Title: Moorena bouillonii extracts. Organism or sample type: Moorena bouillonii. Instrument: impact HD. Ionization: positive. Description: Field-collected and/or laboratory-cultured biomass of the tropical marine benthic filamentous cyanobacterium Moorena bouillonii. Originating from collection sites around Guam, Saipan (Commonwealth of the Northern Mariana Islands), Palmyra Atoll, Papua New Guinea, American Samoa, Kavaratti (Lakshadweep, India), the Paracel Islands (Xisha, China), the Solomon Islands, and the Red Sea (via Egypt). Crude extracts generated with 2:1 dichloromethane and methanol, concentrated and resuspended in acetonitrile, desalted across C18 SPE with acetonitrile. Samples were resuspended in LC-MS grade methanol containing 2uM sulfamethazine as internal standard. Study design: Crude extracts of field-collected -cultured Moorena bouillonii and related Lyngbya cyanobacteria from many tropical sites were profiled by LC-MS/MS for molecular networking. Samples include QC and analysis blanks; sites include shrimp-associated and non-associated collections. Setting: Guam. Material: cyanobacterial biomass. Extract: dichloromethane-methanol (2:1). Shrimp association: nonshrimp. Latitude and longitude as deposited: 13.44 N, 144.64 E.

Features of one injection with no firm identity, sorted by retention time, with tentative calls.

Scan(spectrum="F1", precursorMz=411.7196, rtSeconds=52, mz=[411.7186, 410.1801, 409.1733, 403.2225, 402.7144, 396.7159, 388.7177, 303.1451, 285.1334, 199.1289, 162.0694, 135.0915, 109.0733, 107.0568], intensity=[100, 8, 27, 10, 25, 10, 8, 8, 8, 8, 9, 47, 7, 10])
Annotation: Low-mass fragments fit 135.0915 C8H11N2+. Formula: undetermined. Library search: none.

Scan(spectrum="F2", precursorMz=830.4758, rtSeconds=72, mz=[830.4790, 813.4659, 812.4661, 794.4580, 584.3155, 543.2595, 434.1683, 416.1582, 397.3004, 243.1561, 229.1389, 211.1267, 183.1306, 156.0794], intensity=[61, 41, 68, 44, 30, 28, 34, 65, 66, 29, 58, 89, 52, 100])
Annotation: Mass differences fit H2O to 812.4661. Formula: undetermined. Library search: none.

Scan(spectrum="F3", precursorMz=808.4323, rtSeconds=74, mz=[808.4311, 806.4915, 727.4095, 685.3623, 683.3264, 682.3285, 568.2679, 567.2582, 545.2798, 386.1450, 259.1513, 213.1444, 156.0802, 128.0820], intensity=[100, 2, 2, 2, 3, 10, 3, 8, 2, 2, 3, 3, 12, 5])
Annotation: Low-mass fragments fit 156.0802 C11H10N+, 128.0820 C5H10N3O+. Formula: undetermined. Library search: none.

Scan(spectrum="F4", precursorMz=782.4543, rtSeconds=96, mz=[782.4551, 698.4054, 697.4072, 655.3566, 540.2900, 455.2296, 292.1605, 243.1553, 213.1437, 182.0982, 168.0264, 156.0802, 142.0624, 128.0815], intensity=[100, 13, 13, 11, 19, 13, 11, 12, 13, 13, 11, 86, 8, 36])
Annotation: Low-mass fragments fit 156.0802 C11H10N+, 128.0815 C5H10N3O+. Formula: undetermined. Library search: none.

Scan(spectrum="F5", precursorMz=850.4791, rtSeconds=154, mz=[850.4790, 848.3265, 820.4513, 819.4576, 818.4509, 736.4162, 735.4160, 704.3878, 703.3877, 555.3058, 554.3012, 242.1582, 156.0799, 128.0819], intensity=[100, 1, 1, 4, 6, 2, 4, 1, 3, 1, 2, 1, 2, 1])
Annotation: Mass differences fit CH4O to 818.4509. Low-mass fragments fit 128.0819 C5H10N3O+. Formula: undetermined. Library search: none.

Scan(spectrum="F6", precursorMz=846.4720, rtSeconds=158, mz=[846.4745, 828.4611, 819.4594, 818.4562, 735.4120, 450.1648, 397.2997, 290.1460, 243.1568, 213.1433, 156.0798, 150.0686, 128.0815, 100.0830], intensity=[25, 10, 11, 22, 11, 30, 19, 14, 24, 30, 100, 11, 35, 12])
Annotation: Mass differences fit H2O to 828.4611, HCN to 819.4594. Low-mass fragments fit 128.0815 C5H10N3O+. Formula: undetermined. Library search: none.

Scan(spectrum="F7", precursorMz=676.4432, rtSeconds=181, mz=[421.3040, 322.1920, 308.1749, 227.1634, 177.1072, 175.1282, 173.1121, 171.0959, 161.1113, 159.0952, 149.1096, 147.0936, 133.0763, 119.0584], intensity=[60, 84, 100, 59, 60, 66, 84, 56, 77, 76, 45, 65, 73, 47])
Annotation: Low-mass fragments fit 133.0763 C8H9N2+. Formula: undetermined. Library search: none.

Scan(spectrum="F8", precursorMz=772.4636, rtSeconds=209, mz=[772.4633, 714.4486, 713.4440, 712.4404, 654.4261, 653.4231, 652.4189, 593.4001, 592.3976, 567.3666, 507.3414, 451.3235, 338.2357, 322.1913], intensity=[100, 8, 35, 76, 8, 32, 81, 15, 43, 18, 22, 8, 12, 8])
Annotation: Mass differences fit C2H4O2 to 712.4404, C6H12O6 to 592.3976. Formula: undetermined. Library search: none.
